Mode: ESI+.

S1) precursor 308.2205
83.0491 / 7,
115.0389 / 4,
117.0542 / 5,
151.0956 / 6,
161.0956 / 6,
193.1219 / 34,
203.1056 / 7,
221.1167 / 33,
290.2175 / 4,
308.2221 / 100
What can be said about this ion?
The ion is C18H30NO3+. This scan alone may not settle the call. RT 313 s.
Peaks: 83.0491: C5H7O+; 115.0389: C5H7O3+; 117.0542: C5H9O3+; 161.0956: C11H13O+; 193.1219: C12H17O2+; 221.1167: C13H17O3+ loss of C5H13N; 308.2221: C18H30NO3+ precursor

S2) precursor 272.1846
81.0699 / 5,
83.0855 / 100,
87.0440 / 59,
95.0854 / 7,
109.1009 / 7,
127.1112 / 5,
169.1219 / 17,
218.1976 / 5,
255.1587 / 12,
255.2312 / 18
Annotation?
Ion C14H26NO4+, likely [M+NH4]+ of C14H22O4; structure open. RT 315 s.
Peaks: 81.0699: C6H9+; 83.0855: C6H11+; 87.0440: C4H7O2+; 95.0854: C7H11+; 109.1009: C8H13+; 127.1112: C8H15O+; 169.1219: C10H17O2+; 255.1587: C14H23O4+ loss of NH3
Possible structures for C14H22O4 [M+NH4]+ (probability): 6-(2-methylprop-2-enoyloxy)hexyl 2-methylprop-2-enoate, C=C(C)C(=O)OCCCCCCOC(=O)C(=C)C 0.25; 6-but-2-enoyloxyhexyl but-2-enoate, CC=CC(=O)OCCCCCCOC(=O)C=CC 0.04; none of these 0.71

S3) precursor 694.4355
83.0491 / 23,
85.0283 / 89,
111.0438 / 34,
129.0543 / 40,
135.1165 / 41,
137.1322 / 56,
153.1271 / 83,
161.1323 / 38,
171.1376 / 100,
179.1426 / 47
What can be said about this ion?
[M+NH4]+ of C34H60O13; a weak lead is CCCCCCC=CCC(CC(=O)O)OC(=O)CC(CCCCCCC)OC1OC(C)C(O)C(O)C1OC1OC(C)C(O)C(O)C1O or something close to it. Class: Fatty Acyls. RT 328 s.
Peaks: 83.0491: C5H7O+; 85.0283: C4H5O2+; 111.0438: C6H7O2+; 129.0543: C6H9O3+; 135.1165: C10H15+; 137.1322: C10H17+; 153.1271: C10H17O+; 161.1323: C12H17+; 171.1376: C10H19O2+; 179.1426: C12H19O+
Possible structures for C34H60O13 [M+NH4]+ (probability): CCCCCCC=CCC(CC(=O)O)OC(=O)CC(CCCCCCC)OC1OC(C)C(O)C(O)C1OC1OC(C)C(O)C(O)C1O 0.16; CCCCCC=CCCC(CC(=O)OC(CCCCCCC)CC(=O)O)OC1OC(C)C(O)C(O)C1OC1OC(C)C(O)C(O)C1O 0.03; none of these 0.81

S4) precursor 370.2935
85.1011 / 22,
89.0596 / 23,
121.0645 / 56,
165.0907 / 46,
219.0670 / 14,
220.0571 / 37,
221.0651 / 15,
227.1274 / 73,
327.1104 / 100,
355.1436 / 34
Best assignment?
Ion C21H40NO4+, likely [M+NH4]+ of C21H36O4; structure open. RT 337 s.
Peaks: 85.1011: C6H13+; 121.0645: C8H9O+; 165.0907: C10H13O2+; 227.1274: C12H19O4+

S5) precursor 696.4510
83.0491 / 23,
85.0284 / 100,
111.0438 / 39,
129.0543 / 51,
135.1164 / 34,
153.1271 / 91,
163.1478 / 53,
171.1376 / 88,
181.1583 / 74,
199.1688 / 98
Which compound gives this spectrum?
[M+NH4]+ of C34H62O13; a weak lead is CCCCCCCCCC(CC(=O)OC(CCCCCCC)CC(=O)O)OC1OC(C)C(O)C(O)C1OC1OC(C)C(O)C(O)C1O or something close to it. Class: Fatty Acyls. RT 342 s.
Peaks: 83.0491: C5H7O+; 85.0284: C4H5O2+; 111.0438: C6H7O2+; 129.0543: C6H9O3+; 135.1164: C10H15+; 153.1271: C10H17O+; 163.1478: C12H19+; 171.1376: C10H19O2+; 181.1583: C12H21O+; 199.1688: C12H23O2+
Possible structures for C34H62O13 [M+NH4]+ (probability): CCCCCCCCCC(CC(=O)OC(CCCCCCC)CC(=O)O)OC1OC(C)C(O)C(O)C1OC1OC(C)C(O)C(O)C1O 0.07; CCCCCCCCCC(CC(=O)O)OC(=O)CC(CCCCCCC)OC1OC(C)C(O)C(O)C1OC1OC(C)C(O)C(O)C1O 0.05; none of these 0.88

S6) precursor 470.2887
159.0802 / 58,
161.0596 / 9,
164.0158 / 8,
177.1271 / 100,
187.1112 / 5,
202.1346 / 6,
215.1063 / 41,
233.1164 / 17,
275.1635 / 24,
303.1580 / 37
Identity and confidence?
Tentative composition C28H40NO5+. RT 362 s.
Peaks: 159.0802: C11H11O+; 161.0596: C10H9O2+; 177.1271: C12H17O+; 187.1112: C13H15O+; 215.1063: C14H15O2+; 233.1164: C14H17O3+; 275.1635: C17H23O3+; 303.1580: C18H23O4+

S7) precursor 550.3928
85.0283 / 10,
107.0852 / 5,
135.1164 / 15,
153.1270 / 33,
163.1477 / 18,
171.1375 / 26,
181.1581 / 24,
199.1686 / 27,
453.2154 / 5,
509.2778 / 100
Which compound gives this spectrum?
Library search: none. No formula scored well. Fragments with one fitting formula: 171.1375 C10H19O2+, 163.1477 C12H19+, 153.1270 C10H17O+, 135.1164 C10H15+, 85.0283 C4H5O2+. RT 365 s.

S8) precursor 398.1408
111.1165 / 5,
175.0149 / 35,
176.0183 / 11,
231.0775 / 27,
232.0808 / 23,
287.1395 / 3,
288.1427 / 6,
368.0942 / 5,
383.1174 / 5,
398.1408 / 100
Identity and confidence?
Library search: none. Candidate ion formulas, none certain: C16H25NNaO9+ 0.59. Top candidate: [M+Na]+ of C16H25NO9. If C16H25NNaO9+: fragments: 368.0942 C14H19NNaO9+, 288.1427 C13H22NO6+, 232.0808 C9H14NO6+, 111.1165 C8H15+. RT 365 s.

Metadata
Species: Homo sapiens
Mass spectrometer: Q Exactive
Clinical group: no disease reported
Method: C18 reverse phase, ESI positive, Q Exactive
Extract: methanol-water (1:1)
Material: tooth powder
Study: phase2 1000 teeth
Tags: Teeth, Stains
